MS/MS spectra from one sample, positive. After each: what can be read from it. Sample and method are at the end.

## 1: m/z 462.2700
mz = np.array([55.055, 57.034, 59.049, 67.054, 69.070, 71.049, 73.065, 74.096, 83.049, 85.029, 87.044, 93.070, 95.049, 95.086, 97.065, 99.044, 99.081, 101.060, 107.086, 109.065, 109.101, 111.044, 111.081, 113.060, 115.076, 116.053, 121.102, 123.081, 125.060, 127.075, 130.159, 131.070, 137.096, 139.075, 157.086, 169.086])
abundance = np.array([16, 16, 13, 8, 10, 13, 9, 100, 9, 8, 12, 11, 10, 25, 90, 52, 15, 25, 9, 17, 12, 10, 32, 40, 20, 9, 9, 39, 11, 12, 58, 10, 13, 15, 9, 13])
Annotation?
Tentative composition C26H40NO4S+. This spectrum alone may not be enough to confirm it. It comes off at 369 s.

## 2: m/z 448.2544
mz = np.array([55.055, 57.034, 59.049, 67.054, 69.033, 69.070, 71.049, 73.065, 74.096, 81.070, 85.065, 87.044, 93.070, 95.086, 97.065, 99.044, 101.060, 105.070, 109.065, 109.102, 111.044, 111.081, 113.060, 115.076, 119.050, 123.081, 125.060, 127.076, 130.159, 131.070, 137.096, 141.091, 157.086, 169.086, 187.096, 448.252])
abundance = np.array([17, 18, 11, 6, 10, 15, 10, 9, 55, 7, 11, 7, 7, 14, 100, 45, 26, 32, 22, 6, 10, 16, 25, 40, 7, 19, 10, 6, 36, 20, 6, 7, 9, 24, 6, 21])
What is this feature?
Tentative formulas, best first: C21H38NO9+, score 0.52. Under C21H38NO9+: peaks explained: 115.076 C6H11O2+, 99.044 C5H7O2+, 97.065 C6H9O+. It comes off at 384 s.

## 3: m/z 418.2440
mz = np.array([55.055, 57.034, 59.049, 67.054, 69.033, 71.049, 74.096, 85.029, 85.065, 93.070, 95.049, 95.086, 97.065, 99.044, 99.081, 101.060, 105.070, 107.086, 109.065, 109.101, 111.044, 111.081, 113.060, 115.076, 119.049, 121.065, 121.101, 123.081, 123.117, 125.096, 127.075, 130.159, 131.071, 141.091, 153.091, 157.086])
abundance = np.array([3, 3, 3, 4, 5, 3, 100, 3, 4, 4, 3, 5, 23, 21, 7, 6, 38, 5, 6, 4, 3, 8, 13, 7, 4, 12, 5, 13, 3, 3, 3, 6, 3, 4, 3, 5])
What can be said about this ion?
Main product ions: 113.060 C6H9O2+, 105.070 C8H9+, 99.044 C5H7O2+, 97.065 C6H9O+. Tentative composition C20H36NO8+. It comes off at 393 s.

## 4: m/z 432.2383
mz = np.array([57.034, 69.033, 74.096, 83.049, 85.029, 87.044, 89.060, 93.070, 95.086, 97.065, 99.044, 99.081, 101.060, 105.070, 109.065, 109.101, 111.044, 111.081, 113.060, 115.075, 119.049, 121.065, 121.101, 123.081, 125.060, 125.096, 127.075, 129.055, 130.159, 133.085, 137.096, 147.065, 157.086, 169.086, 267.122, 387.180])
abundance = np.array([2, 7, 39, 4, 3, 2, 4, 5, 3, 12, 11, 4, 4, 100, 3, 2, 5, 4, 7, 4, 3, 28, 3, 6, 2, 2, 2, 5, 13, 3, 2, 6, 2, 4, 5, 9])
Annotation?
Tentative composition C24H34NO6+. A better scan would help confirm this. It comes off at 383 s.

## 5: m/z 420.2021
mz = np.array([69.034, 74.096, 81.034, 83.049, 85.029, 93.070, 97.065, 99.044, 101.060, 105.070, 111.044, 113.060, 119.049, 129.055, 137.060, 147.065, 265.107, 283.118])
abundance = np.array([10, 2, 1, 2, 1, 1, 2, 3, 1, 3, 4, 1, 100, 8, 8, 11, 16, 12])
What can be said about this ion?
Fragment formulas: 283.118 C14H19O6+, 265.107 C14H17O5+, 147.065 C6H11O4+, 137.060 C8H9O2+, 119.049 C8H7O+, 69.034 C4H5O+. Ion C22H30NO7+, likely [M+NH4]+ of C22H26O7; structure open. It comes off at 372 s.

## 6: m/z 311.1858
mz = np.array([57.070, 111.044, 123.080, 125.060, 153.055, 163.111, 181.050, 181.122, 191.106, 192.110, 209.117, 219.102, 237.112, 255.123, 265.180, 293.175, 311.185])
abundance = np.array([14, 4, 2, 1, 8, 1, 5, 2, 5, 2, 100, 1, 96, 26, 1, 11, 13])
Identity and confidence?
Precursor loses H2O to 293.175, C4H8 to 255.123. Peaks explained: 237.112 C13H17O4+, 209.117 C12H17O3+. Ion C17H27O5+, likely [M+H]+ of C17H26O5; structure open. It comes off at 393 s.

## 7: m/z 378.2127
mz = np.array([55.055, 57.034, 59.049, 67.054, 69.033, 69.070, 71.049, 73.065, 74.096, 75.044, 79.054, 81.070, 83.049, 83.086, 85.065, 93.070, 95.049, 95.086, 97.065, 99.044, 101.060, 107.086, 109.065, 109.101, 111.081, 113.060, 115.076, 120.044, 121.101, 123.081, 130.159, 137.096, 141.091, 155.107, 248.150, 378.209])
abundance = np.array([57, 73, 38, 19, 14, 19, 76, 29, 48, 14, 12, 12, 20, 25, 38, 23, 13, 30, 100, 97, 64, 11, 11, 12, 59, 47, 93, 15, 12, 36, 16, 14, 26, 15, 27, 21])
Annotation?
Tentative composition C17H32NO8+. A better scan would help confirm this. It comes off at 394 s.

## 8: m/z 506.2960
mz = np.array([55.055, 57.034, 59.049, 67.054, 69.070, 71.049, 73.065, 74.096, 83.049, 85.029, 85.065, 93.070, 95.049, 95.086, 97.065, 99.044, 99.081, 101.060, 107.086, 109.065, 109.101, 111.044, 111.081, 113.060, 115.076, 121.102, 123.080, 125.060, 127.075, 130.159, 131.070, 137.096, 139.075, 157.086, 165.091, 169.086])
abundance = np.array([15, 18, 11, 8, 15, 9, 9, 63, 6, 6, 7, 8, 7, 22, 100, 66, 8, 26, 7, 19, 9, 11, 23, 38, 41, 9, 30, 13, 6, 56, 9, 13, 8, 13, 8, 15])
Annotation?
Tentative composition C24H44NO10+. Another ion of the same compound would help confirm this. It comes off at 365 s.

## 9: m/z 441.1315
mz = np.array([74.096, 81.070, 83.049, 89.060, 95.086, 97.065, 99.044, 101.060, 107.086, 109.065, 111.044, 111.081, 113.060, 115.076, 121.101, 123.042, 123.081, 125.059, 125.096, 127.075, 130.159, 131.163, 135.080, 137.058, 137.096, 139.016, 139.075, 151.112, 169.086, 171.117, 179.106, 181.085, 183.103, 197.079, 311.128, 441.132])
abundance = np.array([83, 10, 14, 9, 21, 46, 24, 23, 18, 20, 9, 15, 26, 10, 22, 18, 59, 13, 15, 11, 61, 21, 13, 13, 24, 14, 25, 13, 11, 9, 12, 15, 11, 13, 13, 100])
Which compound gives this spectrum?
Tentative composition C22H26KO7+. Another ion of the same compound would help confirm this. It comes off at 373 s.

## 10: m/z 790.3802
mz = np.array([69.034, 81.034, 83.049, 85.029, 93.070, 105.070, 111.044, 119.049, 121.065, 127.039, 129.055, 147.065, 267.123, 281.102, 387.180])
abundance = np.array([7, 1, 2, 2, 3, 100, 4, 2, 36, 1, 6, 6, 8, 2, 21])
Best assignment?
Ion C44H56NO12+, likely [2M+NH4]+ of C22H26O6; structure open. Another ion of the same compound would help confirm this. It comes off at 379 s.

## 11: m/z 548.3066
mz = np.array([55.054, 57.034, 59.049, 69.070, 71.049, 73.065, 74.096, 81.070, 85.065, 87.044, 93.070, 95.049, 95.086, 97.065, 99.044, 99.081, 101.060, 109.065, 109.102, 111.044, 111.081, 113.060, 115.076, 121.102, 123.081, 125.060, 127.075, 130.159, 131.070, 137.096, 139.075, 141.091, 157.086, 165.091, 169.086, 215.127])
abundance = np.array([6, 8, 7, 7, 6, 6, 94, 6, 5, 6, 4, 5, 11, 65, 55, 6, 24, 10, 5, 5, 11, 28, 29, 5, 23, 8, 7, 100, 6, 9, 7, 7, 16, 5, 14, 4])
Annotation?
Fragment formulas: 115.076 C6H11O2+, 113.060 C6H9O2+, 99.044 C5H7O2+, 97.065 C6H9O+. Tentative composition C26H46NO11+. It comes off at 392 s.

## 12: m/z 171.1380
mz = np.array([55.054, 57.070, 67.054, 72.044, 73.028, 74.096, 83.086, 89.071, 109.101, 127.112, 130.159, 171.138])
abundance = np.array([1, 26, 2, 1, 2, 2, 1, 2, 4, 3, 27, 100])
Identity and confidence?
Peaks explained: 127.112 C8H15O+, 109.101 C8H13+, 73.028 C3H5O2+, 67.054 C5H7+, 57.070 C4H9+. Tentative composition C10H19O2+. It comes off at 385 s.
Structure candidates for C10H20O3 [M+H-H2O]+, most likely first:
2-hydroxyethyl octanoate, CCCCCCCC(=O)OCCO (0.45)
something else (0.55)

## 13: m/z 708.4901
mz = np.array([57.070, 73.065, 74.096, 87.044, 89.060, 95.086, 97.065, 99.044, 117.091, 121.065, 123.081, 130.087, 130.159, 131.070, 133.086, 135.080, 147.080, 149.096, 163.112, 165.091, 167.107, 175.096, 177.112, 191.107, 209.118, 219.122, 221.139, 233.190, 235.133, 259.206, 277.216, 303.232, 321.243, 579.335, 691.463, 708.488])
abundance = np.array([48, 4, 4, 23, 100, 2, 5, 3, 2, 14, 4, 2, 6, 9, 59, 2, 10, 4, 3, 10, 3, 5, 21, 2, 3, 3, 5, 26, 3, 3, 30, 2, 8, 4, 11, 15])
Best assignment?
Precursor loses NH3 to 691.463. Fragments: 133.086 C6H13O3+, 89.060 C4H9O2+. Tentatively Octoxynol-11, CC(C)(C)CC(C)(C)c1ccc(OCCOCCOCCOCCOCCOCCOCCOCCOCCOCCOCCO)cc1 (C36H66O12, [M+NH4]+). Likely class: Benzene and substituted derivatives. It comes off at 380 s.
Structure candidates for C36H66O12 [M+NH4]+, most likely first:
Octoxynol-11, CC(C)(C)CC(C)(C)c1ccc(OCCOCCOCCOCCOCCOCCOCCOCCOCCOCCOCCO)cc1 (0.65)
CCCCCCCCc1ccc(OCCOCCOCCOCCOCCOCCOCCOCCOCCOCCOCCO)cc1 (0.03)
something else (0.32)

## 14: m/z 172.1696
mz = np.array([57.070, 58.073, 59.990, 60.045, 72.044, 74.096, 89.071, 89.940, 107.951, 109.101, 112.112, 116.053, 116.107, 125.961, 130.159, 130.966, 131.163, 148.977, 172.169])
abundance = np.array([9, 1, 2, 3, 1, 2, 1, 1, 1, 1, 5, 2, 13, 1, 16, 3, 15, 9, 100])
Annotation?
Precursor loses C2H2O to 130.159, C4H8 to 116.107. Fragments: 130.159 C8H20N+, 116.107 C6H14NO+. Tentative composition C10H22NO+. It comes off at 367 s.
Structure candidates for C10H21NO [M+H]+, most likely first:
N,N-Dibutylacetamide, CCCCN(CCCC)C(C)=O (0.21)
something else (0.79)

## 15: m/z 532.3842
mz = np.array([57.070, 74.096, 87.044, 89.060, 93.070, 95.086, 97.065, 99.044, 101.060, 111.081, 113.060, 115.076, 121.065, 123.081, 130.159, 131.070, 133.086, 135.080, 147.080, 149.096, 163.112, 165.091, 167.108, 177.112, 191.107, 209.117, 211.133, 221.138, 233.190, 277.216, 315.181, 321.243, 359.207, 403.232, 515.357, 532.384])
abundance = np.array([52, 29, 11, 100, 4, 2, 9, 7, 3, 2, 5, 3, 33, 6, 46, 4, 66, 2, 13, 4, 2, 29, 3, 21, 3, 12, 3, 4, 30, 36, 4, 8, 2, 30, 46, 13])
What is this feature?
Precursor loses NH3 to 515.357. Fragments: 515.357 C28H51O8+, 277.216 C18H29O2+, 121.065 C8H9O+, 57.070 C4H9+. Tentative composition C28H54NO8+. It comes off at 383 s.

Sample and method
Study organism: Cyanobacteria
MS platform: Q Exactive
Preparation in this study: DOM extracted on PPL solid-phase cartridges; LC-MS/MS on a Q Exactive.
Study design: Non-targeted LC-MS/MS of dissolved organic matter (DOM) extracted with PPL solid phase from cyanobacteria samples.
Material: dissolved organic matter PPL extract
Extract: PPL solid phase extraction
Study: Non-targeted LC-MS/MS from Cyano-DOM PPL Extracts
